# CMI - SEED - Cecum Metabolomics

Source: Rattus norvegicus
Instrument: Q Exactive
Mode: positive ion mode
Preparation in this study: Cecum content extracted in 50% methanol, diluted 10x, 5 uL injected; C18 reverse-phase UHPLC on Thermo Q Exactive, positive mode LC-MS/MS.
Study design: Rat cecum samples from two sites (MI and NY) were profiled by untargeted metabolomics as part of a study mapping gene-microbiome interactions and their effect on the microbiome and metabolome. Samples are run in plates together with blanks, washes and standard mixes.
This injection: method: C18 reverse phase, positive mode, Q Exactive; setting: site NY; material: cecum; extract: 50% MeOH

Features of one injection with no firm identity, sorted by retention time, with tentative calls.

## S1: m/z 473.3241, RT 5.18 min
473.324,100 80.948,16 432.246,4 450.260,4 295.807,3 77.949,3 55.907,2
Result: Tentative composition C29H45O5+. A better scan would help confirm this.

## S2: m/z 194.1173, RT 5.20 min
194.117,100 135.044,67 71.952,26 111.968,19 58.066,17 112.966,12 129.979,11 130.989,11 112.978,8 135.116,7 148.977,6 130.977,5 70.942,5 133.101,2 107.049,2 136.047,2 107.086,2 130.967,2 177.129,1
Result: C11H16NO2+; most likely C11H16NO2 as [M]+. No structure assigned. Confidence 0.73.
Candidates for C11H16NO2 [M]+, with the chance of each: (4-carboxyphenyl)methyl-trimethylazanium, C[N+](C)(C)Cc1ccc(C(=O)O)cc1: 0.53; not listed: 0.47
Peak assignments: 58.066 C3H8N+; 135.044 C8H7O2+ (C3H9N lost); 135.116 C10H15+ (CHNO2 lost); 194.117 precursor

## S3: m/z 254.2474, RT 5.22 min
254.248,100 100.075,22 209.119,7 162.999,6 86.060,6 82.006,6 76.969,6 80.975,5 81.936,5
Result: Tentative composition C16H32NO+.

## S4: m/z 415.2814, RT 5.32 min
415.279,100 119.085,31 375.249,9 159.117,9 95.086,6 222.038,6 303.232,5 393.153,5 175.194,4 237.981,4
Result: Small ions: 159.117 C12H15+, 119.085 C9H11+, 95.086 C7H11+. Ranked ion formulas (unconfirmed): C24H40NaO4+ 0.44.

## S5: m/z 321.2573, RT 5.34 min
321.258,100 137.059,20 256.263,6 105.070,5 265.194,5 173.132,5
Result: Tentative composition C24H33+. A better scan would help confirm this.

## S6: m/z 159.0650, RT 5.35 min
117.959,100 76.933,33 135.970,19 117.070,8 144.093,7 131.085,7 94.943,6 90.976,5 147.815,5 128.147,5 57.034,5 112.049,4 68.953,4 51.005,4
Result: Likely inorganic or metal-containing ion. Confidence 0.80.

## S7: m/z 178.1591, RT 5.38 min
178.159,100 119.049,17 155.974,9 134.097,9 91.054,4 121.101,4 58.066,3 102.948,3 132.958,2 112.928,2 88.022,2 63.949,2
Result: Tentative composition C12H20N+.

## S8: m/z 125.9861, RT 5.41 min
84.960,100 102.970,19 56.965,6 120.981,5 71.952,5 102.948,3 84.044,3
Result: Likely calcium adduct ion: CaC3H4NO2+. Confidence 0.65.

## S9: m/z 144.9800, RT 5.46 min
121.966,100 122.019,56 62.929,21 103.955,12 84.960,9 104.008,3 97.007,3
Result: Likely inorganic or metal-containing ion. Confidence 0.80.

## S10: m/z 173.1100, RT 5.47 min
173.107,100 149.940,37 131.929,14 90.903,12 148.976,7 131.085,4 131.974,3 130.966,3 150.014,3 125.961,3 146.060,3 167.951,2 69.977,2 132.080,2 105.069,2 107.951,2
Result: Unknown.

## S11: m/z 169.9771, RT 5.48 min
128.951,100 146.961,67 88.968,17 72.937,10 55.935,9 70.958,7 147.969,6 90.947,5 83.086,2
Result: Likely inorganic or metal-containing ion. Confidence 0.80.

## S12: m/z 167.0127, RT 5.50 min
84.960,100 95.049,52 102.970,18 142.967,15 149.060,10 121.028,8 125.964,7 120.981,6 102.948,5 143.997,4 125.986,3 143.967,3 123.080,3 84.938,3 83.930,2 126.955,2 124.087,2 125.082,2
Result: Likely inorganic or metal-containing ion. Confidence 0.80.

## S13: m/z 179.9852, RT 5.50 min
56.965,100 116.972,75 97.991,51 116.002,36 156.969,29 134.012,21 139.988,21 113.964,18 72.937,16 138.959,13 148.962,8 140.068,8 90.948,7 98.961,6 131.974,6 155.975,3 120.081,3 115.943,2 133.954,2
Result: Likely inorganic or metal-containing ion. Confidence 0.80.

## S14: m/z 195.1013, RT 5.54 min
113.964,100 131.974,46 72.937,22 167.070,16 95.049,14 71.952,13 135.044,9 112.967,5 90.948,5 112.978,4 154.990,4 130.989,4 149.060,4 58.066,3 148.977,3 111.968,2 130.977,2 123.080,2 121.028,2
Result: C11H15O3+; most likely C11H14O3 as [M+H]+. No structure assigned. Some main peaks are unassigned, so the spectrum may be mixed.

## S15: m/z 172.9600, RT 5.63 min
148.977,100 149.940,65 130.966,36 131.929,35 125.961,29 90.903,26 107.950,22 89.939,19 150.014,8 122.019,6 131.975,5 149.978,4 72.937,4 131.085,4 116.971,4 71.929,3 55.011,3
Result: Likely inorganic or metal-containing ion. Confidence 0.80.

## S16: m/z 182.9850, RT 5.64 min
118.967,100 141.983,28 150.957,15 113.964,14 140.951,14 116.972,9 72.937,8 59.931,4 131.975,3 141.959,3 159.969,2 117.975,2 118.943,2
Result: Likely inorganic or metal-containing ion. Confidence 0.80.

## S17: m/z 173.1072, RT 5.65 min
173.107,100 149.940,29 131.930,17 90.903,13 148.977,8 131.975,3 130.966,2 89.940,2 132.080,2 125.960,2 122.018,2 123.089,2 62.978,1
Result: Likely inorganic or metal-containing ion. Confidence 0.80.

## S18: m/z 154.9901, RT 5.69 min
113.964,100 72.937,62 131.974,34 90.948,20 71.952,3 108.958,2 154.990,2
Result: Likely inorganic or metal-containing ion. Confidence 0.80.

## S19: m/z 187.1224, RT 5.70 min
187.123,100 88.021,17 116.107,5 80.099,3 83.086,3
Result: Tentative composition C12H15N2+. A better scan would help confirm this.

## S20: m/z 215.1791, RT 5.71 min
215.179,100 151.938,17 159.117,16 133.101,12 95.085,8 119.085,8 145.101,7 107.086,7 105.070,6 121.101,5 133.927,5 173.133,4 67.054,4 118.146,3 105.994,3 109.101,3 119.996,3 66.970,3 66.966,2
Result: The ion is C16H23+. Confidence 1.00.
Peak assignments: 67.054 C5H7+; 95.085 C7H11+; 105.070 C8H9+; 107.086 C8H11+; 109.101 C8H13+; 119.085 C9H11+ (C7H12 lost); 121.101 C9H13+ (C7H10 lost); 133.101 C10H13+ (C6H10 lost); 145.101 C11H13+ (C5H10 lost); 159.117 C12H15+ (C4H8 lost); 173.133 C13H17+ (C3H6 lost); 215.179 precursor

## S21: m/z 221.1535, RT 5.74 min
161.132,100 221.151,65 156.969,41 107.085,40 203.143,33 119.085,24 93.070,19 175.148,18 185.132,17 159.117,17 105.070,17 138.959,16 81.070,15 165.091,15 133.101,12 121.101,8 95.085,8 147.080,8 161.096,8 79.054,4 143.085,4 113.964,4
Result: Losses from the precursor: H2O to 203.143, 2 H2O to 185.132, CH2O2 to 175.148, C2H4O2 to 161.132. Small ions: 161.132 C12H17+, 159.117 C12H15+, 133.101 C10H13+, 121.101 C9H13+, 119.085 C9H11+, 107.085 C8H11+, 105.070 C8H9+, 95.085 C7H11+, 93.070 C7H9+, 81.070 C6H9+.

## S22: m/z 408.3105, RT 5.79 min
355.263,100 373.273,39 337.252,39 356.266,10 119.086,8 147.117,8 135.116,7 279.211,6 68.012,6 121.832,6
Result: [M+NH4]+ of C24H38O4; probably 7alpha-hydroxy-3-oxo-5beta-cholan-24-oate, CC(CCC(=O)O)C1CCC2C3C(O)CC4CC(=O)CCC4(C)C3CCC12C or a near isomer. Class: Steroids and steroid derivatives. Confidence 0.83.
Candidates for C24H38O4 [M+NH4]+, with the chance of each: 12alpha-hydroxy-3-oxo-5beta-cholan-24-oate, CC(CCC(=O)O)C1CCC2C3CCC4CC(=O)CCC4(C)C3CC(O)C12C: 0.28; 7alpha-hydroxy-3-oxo-5beta-cholan-24-oate, CC(CCC(=O)O)C1CCC2C3C(O)CC4CC(=O)CCC4(C)C3CCC12C: 0.21; CC(CCC(=O)O)C1CCC2C3CC(=O)C4CC(O)CCC4(C)C3CCC12C: 0.03; not listed: 0.48
Peak assignments: 119.086 C9H11+; 135.116 C10H15+; 147.117 C11H15+; 279.211 C21H27+; 337.252 C24H33O+ (H9NO3 lost); 355.263 C24H35O2+ (2 H2O + NH3 lost); 373.273 C24H37O3+ (H2O + NH3 lost)
